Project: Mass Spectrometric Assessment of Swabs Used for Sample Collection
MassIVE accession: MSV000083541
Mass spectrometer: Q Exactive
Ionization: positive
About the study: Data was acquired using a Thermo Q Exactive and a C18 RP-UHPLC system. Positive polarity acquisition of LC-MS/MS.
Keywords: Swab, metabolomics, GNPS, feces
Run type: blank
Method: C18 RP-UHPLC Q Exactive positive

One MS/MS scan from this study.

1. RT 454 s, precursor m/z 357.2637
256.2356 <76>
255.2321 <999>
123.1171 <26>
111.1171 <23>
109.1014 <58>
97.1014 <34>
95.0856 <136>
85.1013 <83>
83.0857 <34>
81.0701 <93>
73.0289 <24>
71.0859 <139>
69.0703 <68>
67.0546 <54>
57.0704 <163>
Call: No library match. Formula candidates: C20H37O5+ (95% of fragment height). If right, neutral C20H36O5, [M+H]+. By mass alone: 95.0856 C7H11+, 85.1013 C6H13+, 81.0701 C6H9+, 71.0859 C5H11+, 57.0704 C4H9+.
